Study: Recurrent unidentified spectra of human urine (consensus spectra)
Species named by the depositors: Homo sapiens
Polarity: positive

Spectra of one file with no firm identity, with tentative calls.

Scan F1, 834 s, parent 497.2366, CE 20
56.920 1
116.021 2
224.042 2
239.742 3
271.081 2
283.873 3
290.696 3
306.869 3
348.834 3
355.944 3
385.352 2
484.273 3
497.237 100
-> Best ion formula, uncertain: C20H42KO11+. Another ion of the same compound would help confirm this.

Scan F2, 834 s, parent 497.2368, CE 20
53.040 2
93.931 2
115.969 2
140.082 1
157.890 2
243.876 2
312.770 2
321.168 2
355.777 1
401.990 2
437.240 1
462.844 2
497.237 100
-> Best ion formula, uncertain: C20H42KO11+. Another ion of the same compound would help confirm this.

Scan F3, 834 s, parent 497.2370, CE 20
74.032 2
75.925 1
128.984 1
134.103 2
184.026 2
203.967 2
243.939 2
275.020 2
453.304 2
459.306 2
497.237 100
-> Best ion formula, uncertain: C20H42KO11+. Another ion of the same compound would help confirm this.

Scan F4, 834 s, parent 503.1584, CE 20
133.086 4
178.214 5
275.130 4
281.052 3
299.062 15
327.087 4 C18H15O6+
327.126 100 C19H20ClN2O+
366.876 3
415.035 4
503.157 63 C25H28ClN2O7+ (precursor)
-> [M+H]+ of C25H27ClN2O7; a weak lead is O=C(O)C1OC(Oc2cnc3c(c2)CCc2cc(Cl)ccc2C3=C2CCNCC2)C(O)C(O)C1O or something close to it.
Candidates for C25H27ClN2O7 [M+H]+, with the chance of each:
- O=C(O)C1OC(Oc2cnc3c(c2)CCc2cc(Cl)ccc2C3=C2CCNCC2)C(O)C(O)C1O (0.66)
- not listed (0.34)

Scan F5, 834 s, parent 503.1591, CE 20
106.854 3
167.960 5
242.023 4
254.215 4
261.125 4
270.875 4
275.131 4 C16H20ClN2+
281.916 5
285.697 4
288.006 4
327.126 100 C19H20ClN2O+
344.280 4
500.232 4
503.157 56 C25H28ClN2O7+ (precursor)
-> C25H28ClN2O7+; most likely C25H27ClN2O7 as [M+H]+. No structure assigned. This scan alone may not settle the call.
Candidates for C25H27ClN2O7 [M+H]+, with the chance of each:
- O=C(O)C1OC(Oc2cnc3c(c2)CCc2cc(Cl)ccc2C3=C2CCNCC2)C(O)C(O)C1O (0.34)
- not listed (0.66)

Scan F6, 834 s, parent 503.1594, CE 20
63.082 3
178.229 8
281.052 4
299.062 14
327.126 100 C19H20ClN2O+
327.159 3
359.027 3
415.037 6
503.157 74 C25H28ClN2O7+ (precursor)
-> [M+H]+ of C25H27ClN2O7; a weak lead is O=C(O)C1OC(Oc2cnc3c(c2)CCc2cc(Cl)ccc2C3=C2CCNCC2)C(O)C(O)C1O or something close to it.
Candidates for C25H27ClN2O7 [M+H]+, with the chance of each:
- O=C(O)C1OC(Oc2cnc3c(c2)CCc2cc(Cl)ccc2C3=C2CCNCC2)C(O)C(O)C1O (0.66)
- not listed (0.34)

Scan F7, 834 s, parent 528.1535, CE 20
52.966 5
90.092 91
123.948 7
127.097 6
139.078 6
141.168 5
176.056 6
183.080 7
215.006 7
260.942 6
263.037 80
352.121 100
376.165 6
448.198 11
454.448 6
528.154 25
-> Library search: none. Formula candidates: C23H30NO11S+ (71% of fragment height). Under C23H30NO11S+: peaks explained: 448.198 C23H30NO8+, 352.121 C17H22NO5S+, 263.037 C13H11O4S+, 183.080 C13H11O+, 176.056 C6H10NO5+, 90.092 C4H12NO+. Mass differences fit C6H8O6 to 352.121.

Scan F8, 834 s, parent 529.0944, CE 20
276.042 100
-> Best ion formula, uncertain: C20H26KO14+. Likely class: Organooxygen compounds. Another ion of the same compound would help confirm this.

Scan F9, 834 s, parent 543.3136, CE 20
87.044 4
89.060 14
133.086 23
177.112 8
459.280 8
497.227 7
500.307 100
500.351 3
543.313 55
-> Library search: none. Formula candidates: C23H47N2O12+ (58% of fragment height). Mass differences fit HNCO to 500.307. Low-mass fragments fit 133.086 C6H13O3+, 89.060 C4H9O2+.

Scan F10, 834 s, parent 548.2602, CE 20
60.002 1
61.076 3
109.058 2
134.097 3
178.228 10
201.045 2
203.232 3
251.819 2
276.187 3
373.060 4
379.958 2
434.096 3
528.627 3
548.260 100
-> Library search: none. No formula scored well. Low-mass fragments fit 134.097 C9H12N+, 61.076 C2H9N2+.

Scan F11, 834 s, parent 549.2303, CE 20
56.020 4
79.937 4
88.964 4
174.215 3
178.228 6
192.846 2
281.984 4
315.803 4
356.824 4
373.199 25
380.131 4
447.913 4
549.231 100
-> Best ion formula, uncertain: C26H38NaO11+. This scan alone may not settle the call.

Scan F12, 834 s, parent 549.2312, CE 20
74.895 4
85.959 2
91.016 3 C4H4NaO+
133.959 4
180.783 3
282.723 4
289.810 4
344.733 4
373.125 4
373.199 24 C20H30NaO5+
549.231 100 C26H38NaO11+ (precursor)
-> Best ion formula, uncertain: C26H38NaO11+.

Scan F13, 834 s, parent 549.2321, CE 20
65.023 1 CH5O3+
126.162 2
133.885 3
140.979 2
141.999 1
178.227 4
294.069 2
323.394 3
373.058 3
373.089 5 C17H18NaO8+
373.126 3 C18H22NaO7+
373.199 24 C20H30NaO5+
444.942 3
477.773 3
526.333 3
546.515 3
549.231 100 C26H38NaO11+ (precursor)
-> Best ion formula, uncertain: C26H38NaO11+. This scan alone may not settle the call.

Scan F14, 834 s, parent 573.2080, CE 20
88.018 4
166.992 4
196.856 4
211.958 4
311.674 4
348.108 6 C17H18NO7+
351.171 14 C21H23N2O3+
365.893 4
366.119 7 C17H20NO8+
397.176 100 C22H25N2O5+
425.680 4
447.254 5
467.485 4
509.191 19 C27H29N2O8+ (loss of CH2O2 + H2O)
518.430 5
527.202 14 C27H31N2O9+ (loss of CH2O2)
555.197 80 C28H31N2O10+ (loss of H2O)
573.208 40 C28H33N2O11+ (precursor)
-> [M+H]+ of C28H32N2O11; a weak lead is O=C(CN1C(=O)C(NC(CCc2ccccc2)C(=O)O)CCc2ccccc21)OC1OC(C(=O)O)C(O)C(O)C1O or something close to it. Likely class: Carboxylic acids and derivatives.
Candidates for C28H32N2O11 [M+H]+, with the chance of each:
- O=C(CN1C(=O)C(NC(CCc2ccccc2)C(=O)O)CCc2ccccc21)OC1OC(C(=O)O)C(O)C(O)C1O (0.57)
- O=C(O)CN1C(=O)C(NC(CCc2ccccc2)C(=O)OC2OC(C(=O)O)C(O)C(O)C2O)CCc2ccccc21 (in silico) (0.04)
- not listed (0.39)

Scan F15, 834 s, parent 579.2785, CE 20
110.072 10 C5H8N3+
126.145 5
133.159 4
168.002 5
176.003 4 CH6NO9+
176.890 3
189.832 4
233.150 5 C10H21N2O4+
277.219 4
280.306 5
283.746 4
303.145 34 C15H19N4O3+
347.136 100 C16H19N4O5+
349.833 4
350.906 4
375.899 4
382.211 4
394.428 4
416.229 12
432.225 18 C21H30N5O5+
447.901 4
460.219 85 C22H30N5O6+
529.602 4
535.289 7 C25H39N6O7+ (loss of CO2)
561.267 8 C26H37N6O8+ (loss of H2O)
573.604 5
579.280 39 C26H39N6O9+ (precursor)
-> Best ion formula, uncertain: C26H39N6O9+.
